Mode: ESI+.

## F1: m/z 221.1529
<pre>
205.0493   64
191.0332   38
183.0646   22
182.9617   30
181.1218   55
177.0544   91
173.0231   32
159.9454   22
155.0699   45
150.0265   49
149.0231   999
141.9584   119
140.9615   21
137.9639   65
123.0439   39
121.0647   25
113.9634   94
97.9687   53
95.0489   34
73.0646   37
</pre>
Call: Tentative composition C14H21O2+. A better scan would help confirm this. Some main peaks are unassigned, so the spectrum may be mixed. tR 10.2 min.

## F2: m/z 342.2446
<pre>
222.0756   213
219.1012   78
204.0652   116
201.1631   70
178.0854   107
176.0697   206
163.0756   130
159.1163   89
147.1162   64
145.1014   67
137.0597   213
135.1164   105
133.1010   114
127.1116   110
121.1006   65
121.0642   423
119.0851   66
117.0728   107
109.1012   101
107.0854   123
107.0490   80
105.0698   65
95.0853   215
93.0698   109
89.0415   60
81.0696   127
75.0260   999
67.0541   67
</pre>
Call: Formula candidates: C19H36NO2S+ 0.34. Small ions: 137.0597 C8H9O2+, 95.0853 C7H11+, 81.0696 C6H9+. tR 10.2 min.

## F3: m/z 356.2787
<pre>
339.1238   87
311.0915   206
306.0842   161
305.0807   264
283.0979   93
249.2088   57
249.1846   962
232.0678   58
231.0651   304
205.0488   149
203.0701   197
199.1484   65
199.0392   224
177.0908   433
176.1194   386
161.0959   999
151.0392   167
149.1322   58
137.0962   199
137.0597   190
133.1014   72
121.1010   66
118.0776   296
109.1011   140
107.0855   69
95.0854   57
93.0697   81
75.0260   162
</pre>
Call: Fragments: 177.0908 C11H13O2+, 161.0959 C11H13O+, 137.0962 C9H13O+, 137.0597 C8H9O2+. Tentative composition C20H38NO4+. tR 10.2 min.

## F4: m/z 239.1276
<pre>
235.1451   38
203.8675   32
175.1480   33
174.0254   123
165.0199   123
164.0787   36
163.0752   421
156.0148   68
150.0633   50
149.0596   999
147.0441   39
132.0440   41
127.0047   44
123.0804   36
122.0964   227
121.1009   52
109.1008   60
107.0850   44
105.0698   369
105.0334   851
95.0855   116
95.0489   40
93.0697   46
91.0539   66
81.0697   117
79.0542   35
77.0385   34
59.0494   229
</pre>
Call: Fragments: 163.0752 C10H11O2+, 149.0596 C9H9O2+, 105.0698 C8H9+, 105.0334 C7H5O+, 81.0697 C6H9+, 59.0494 C3H7O+. Likely formula C13H18O4 ([M+H]+, ion C13H19O4+). tR 10.2 min.

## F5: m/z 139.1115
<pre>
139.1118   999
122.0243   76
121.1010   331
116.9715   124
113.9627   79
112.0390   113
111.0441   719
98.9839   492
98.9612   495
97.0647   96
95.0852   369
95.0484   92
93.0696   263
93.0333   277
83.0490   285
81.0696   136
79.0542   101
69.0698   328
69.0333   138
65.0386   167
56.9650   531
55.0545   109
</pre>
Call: Ion formula C9H15O+; adduct and structure open. tR 10.3 min.

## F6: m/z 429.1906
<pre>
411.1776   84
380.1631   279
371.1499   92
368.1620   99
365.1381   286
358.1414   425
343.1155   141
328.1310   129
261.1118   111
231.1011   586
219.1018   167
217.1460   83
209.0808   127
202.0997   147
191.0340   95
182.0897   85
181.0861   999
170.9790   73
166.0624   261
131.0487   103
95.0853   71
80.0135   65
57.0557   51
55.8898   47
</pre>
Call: Main product ions: 365.1381 C22H21O5+, 231.1011 C14H15O3+, 219.1018 C13H15O3+, 181.0861 C10H13O3+. [M+H-H2O]+ of C24H30O8; best candidate, uncertain: epiyangambin, COc1cc(C2OCC3C(c4cc(OC)c(OC)c(OC)c4)OCC23)cc(OC)c1OC. tR 10.3 min.
Structure candidates for C24H30O8 [M+H-H2O]+, most likely first: epiyangambin, COc1cc(C2OCC3C(c4cc(OC)c(OC)c(OC)c4)OCC23)cc(OC)c1OC (0.57); none of these (0.43)

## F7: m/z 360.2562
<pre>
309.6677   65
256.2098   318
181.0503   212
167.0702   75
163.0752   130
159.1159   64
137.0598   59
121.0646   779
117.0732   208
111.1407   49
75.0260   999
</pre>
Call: Formula candidates: C19H38NO3S+ 0.89. The first would be C19H37NO3S as [M+H]+. Small ions: 137.0598 C8H9O2+, 121.0646 C8H9O+. tR 10.3 min.

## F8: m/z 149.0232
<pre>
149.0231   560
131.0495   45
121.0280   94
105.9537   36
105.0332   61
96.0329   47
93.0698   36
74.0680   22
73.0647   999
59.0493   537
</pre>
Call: Tentative composition C8H5O3+. A better scan would help confirm this. Some main peaks are unassigned, so the spectrum may be mixed. tR 10.3 min.

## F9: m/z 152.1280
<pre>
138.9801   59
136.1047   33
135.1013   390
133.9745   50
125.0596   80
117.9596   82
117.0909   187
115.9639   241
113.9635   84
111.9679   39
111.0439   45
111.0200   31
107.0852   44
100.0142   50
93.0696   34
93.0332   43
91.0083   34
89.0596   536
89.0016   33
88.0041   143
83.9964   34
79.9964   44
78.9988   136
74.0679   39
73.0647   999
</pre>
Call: [M+NH4]+ of C6H14O3; best candidate, uncertain: 2-(2-Ethoxyethoxy)ethanol, CCOCCOCCO. tR 10.3 min.
Structure candidates for C6H14O3 [M+NH4]+, most likely first: 2-(2-Ethoxyethoxy)ethanol, CCOCCOCCO (0.58); none of these (0.42)

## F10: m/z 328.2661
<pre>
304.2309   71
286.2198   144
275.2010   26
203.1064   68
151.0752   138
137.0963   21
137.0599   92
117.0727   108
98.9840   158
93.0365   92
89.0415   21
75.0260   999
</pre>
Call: Formula candidates: C19H38NOS+ 0.38. Neutral losses: C3H6 to 286.2198. tR 10.3 min.

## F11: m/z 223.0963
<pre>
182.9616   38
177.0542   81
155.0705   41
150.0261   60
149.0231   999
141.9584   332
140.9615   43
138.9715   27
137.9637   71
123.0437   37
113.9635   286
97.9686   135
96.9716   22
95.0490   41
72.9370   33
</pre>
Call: [M+H]+ of C12H14O4; best candidate, uncertain: Diethyl phthalate, CCOC(=O)c1ccccc1C(=O)OCC. Class: Benzene and substituted derivatives. tR 10.4 min.
Structure candidates for C12H14O4 [M+H]+, most likely first: Diethyl phthalate, CCOC(=O)c1ccccc1C(=O)OCC (0.58); none of these (0.42)

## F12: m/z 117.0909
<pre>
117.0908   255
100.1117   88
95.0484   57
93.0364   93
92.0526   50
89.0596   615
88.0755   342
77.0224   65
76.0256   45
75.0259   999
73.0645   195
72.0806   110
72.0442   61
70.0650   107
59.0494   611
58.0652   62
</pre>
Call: The ion at 59.0494 would be the monomer if this is a proton-bound dimer. Neutral losses: C2H4 to 89.0596. Small ions: 89.0596 C4H9O2+, 88.0755 C4H10NO+, 59.0494 C3H7O+. Commonly read as 89.0596 (polyethylene glycol unit), though other structures fit. tR 10.4 min.

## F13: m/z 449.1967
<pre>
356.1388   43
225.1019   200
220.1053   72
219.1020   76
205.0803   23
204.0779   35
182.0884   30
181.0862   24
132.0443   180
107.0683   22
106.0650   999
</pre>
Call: Tentative composition C28H25N4O2+. tR 10.4 min.
Structure candidates for C28H24N4O2 [M+H]+, most likely first: Nc1ccc(Cc2ccc(NC(=O)Nc3ccc(Cc4ccc(N=C=O)cc4)cc3)cc2)cc1 (0.12); O=C1Nc2ccc(cc2)Cc2ccc(cc2)NC(=O)Nc2ccc(cc2)Cc2ccc(cc2)N1 (in silico) (0.04); none of these (0.84)

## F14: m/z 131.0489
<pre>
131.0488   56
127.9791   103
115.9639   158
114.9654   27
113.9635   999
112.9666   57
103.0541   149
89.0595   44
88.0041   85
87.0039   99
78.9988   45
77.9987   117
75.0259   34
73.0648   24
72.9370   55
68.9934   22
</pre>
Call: Ion formula C9H7O+; adduct and structure open. A better scan would help confirm this. Some main peaks are unassigned, so the spectrum may be mixed. tR 10.4 min.

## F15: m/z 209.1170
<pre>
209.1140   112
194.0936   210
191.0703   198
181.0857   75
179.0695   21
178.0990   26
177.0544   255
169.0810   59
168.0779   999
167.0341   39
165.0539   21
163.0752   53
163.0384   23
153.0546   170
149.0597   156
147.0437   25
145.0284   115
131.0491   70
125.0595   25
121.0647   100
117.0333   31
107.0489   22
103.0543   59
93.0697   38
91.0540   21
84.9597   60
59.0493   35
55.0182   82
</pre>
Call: [M+H]+ of C12H16O3; best candidate, uncertain: Elemicin, C=CCc1cc(OC)c(OC)c(OC)c1. tR 10.4 min.
Structure candidates for C12H16O3 [M+H]+, most likely first: Elemicin, C=CCc1cc(OC)c(OC)c(OC)c1 (0.50); gamma-Asarone, C=CCc1cc(OC)c(OC)cc1OC (0.27); none of these (0.23)

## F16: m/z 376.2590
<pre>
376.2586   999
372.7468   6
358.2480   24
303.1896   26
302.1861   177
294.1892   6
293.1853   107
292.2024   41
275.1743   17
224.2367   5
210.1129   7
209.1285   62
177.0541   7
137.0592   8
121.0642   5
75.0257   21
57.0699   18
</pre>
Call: Likely CC(C)(C)C(=O)Nc1cc(NC(=O)C(C)(C)C)cc(NC(=O)C(C)(C)C)c1 (C21H33N3O3, [M+H]+). tR 10.4 min.
Structure candidates for C21H33N3O3 [M+H]+, most likely first: CC(C)(C)C(=O)Nc1cc(NC(=O)C(C)(C)C)cc(NC(=O)C(C)(C)C)c1 (0.76); none of these (0.24)

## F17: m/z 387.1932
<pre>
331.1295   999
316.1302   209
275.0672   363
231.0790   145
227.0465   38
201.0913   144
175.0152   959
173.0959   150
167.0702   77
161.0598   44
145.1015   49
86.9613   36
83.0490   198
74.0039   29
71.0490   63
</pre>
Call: Tentative composition C21H27N2O5+. tR 10.4 min.

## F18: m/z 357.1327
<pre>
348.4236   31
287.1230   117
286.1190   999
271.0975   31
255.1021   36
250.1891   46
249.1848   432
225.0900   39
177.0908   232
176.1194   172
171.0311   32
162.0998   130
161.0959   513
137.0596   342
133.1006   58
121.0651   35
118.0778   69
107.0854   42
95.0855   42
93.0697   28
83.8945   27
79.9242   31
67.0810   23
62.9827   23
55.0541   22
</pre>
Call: Likely formula C20H20O6 ([M+H]+, ion C20H21O6+). tR 10.4 min.
Structure candidates, most likely first: Conidendrin, COc1cc(C2c3cc(O)c(OC)cc3CC3C(=O)OCC32)ccc1O as [M+H]+ (0.22); Acutissimalignan b, COc1cc(C=C2C(=O)OCC2Cc2ccc(O)c(OC)c2)ccc1O as [M+H]+ (0.06); Hydroxymatairesinol, COc1cc(CC2C(=O)OCC2C(O)c2ccc(O)c(OC)c2)ccc1O as [M+H-H2O]+ (0.05); Pluviatolide, COc1cc(CC2C(=O)OCC2Cc2ccc3c(c2)OCO3)ccc1O as [M+H]+ (0.04); Balanophonin, COc1cc(C2Oc3c(OC)cc(C=CC=O)cc3C2CO)ccc1O as [M+H]+ (0.03); none of these (0.60)

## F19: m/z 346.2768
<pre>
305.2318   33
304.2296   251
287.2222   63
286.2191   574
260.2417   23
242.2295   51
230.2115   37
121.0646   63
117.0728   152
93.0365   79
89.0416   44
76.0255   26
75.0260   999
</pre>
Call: Formula candidates: C19H40NO2S+ 0.39. Neutral losses: C3H6 to 304.2296. Small ions: 121.0646 C8H9O+. tR 10.4 min.

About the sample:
Listed for the study as a whole: Bacteria, Fungi
Instrument: Q Exactive Plus
Sample metadata: method: reverse phase LC-MS/MS, Q Exactive Plus; extract: 50% methanol soak; material: wood shavings extract
Title: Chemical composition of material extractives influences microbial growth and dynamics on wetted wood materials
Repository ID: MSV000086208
